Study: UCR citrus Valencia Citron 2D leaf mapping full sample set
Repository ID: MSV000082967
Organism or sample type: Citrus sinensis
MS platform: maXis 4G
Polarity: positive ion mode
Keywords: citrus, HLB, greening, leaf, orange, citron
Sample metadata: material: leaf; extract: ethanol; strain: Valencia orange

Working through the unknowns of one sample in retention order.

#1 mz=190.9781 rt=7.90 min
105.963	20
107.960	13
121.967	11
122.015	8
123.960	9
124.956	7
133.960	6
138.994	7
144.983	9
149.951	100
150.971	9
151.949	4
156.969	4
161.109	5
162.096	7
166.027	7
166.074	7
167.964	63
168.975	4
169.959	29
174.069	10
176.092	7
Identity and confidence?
Reads as inorganic or metal-containing ion.

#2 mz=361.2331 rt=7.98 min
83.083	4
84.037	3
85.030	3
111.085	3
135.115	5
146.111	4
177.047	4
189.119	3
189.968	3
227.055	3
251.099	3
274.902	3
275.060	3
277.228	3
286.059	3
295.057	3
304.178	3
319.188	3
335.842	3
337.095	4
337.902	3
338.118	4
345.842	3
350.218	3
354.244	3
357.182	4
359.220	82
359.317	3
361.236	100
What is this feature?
Best ion formula, uncertain: C20H34NaO4+. This scan alone may not settle the call.

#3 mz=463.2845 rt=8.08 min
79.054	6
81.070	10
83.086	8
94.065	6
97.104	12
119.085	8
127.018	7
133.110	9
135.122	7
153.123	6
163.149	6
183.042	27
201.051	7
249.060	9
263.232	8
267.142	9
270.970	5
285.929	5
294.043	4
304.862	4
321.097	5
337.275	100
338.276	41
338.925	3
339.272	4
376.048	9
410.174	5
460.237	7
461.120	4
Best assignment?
Ion C23H44O7P+, likely [M+H]+ of C23H43O7P; structure open. Class: Glycerophospholipids. This scan alone may not settle the call.
Annotated peaks: 79.054 = C6H7+; 81.070 = C6H9+; 83.086 = C6H11+; 119.085 = C9H11+; 163.149 = C12H19+; 183.042 = C5H12O5P+; 201.051 = C5H14O6P+; 337.275 = C21H37O3+
Structure candidates for C23H43O7P [M+H]+, most likely first: CCCCCC=CCC=CCCCCCCCC(=O)OCC(O)COP(=O)(O)OCC: 0.45; CCCCCC=CCC=CCCCCCCCC(=O)OCC(O)COP(=O)(OC)OC (in silico): 0.04; CCCCCC=CCC=CCCCCCCCC(=O)OC(CO)COP(=O)(O)OCC (in silico): 0.03; other: 0.48

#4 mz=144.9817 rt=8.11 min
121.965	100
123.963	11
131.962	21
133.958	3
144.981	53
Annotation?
Reads as inorganic or metal-containing ion.

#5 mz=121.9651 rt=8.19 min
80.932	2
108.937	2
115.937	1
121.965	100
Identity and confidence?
Reads as inorganic or metal-containing ion. This scan alone may not settle the call.

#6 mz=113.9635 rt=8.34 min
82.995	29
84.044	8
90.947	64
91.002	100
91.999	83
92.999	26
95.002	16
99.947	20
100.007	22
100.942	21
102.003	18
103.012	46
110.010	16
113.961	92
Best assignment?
Reads as inorganic or metal-containing ion. This scan alone may not settle the call.

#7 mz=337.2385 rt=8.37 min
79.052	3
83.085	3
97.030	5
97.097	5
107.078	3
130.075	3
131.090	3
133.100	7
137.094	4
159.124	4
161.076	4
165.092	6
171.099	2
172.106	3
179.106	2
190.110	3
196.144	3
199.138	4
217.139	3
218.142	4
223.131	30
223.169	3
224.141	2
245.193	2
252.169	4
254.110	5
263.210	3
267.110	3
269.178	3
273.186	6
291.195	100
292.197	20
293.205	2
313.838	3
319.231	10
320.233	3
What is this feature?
Tentatively the lipid FA 18:4;O2 ethyl ester (C20H32O4, [M+H]+). This scan alone may not settle the call.
Annotated peaks: 133.100 = C10H13+; 165.092 = C10H13O2+; 223.131 = C13H19O3+; 273.186 = C18H25O2+ (loss of C2H8O2); 291.195 = C18H27O3+ (loss of C2H6O)

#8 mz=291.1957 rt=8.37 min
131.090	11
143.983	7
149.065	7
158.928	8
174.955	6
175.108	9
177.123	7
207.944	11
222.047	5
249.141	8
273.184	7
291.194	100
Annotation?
Best ion formula, uncertain: C18H27O3+. Possibly formed in the source.

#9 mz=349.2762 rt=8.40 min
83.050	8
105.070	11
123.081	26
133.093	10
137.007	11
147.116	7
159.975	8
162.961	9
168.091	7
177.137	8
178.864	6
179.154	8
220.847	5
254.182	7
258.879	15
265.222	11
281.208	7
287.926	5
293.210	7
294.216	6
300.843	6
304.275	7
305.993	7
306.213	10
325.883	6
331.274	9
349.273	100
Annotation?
Best ion formula, uncertain: C22H37O3+. This scan alone may not settle the call.

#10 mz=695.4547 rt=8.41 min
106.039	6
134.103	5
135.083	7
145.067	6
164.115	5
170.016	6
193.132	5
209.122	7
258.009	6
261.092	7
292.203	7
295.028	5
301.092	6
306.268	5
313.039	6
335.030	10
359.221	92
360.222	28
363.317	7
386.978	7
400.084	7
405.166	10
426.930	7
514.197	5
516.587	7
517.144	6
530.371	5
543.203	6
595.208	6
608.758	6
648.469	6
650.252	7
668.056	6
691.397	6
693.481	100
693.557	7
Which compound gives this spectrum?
Best ion formula, uncertain: C40H64NaO8+. This ion alone may not settle the call.

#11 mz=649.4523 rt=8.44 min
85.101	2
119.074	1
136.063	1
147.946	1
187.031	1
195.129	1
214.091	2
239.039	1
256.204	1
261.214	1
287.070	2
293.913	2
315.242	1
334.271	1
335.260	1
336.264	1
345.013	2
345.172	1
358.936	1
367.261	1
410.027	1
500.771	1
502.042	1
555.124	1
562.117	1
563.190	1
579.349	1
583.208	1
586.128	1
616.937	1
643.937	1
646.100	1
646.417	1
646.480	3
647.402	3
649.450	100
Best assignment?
Best ion formula, uncertain: C32H66NaO11+. This ion alone may not settle the call.

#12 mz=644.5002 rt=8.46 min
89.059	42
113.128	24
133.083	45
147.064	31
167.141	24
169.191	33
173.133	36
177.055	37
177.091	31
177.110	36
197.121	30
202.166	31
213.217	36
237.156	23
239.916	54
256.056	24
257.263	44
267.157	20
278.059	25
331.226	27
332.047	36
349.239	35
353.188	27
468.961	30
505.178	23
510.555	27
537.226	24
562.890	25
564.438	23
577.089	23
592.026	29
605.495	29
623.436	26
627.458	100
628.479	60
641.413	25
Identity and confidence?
Best ion formula, uncertain: C32H70NO11+. This scan alone may not settle the call.

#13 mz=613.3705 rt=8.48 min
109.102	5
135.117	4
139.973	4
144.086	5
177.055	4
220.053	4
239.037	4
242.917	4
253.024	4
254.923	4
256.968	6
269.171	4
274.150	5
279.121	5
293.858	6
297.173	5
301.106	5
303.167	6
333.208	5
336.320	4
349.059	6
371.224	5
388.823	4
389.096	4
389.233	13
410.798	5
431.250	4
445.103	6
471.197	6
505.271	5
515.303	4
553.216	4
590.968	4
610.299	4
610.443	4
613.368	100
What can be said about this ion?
No formula scored well. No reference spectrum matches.

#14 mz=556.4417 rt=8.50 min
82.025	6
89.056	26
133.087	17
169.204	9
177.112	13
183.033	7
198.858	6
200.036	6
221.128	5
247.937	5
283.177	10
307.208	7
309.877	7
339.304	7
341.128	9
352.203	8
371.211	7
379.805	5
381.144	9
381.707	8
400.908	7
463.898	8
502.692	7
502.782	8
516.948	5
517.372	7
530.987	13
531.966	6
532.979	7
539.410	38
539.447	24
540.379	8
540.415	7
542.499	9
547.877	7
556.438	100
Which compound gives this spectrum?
Best ion formula, uncertain: C28H62NO9+.

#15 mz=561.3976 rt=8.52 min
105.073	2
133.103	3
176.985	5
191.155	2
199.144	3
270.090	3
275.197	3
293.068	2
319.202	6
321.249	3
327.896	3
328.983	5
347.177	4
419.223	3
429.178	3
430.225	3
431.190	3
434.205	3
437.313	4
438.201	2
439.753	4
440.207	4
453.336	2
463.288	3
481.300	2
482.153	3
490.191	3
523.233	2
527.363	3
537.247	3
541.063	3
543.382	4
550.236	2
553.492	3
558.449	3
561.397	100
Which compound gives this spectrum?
Best ion formula, uncertain: C28H58NaO9+. This ion alone may not settle the call.

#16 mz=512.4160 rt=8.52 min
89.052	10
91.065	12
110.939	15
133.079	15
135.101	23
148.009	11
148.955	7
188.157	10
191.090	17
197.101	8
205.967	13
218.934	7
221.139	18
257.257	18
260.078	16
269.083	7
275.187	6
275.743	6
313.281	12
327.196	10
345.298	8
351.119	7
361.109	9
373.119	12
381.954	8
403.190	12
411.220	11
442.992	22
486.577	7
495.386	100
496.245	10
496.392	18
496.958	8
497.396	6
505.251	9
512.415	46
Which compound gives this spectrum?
Ion formula C26H58NO8+; adduct and structure open. This scan alone may not settle the call.
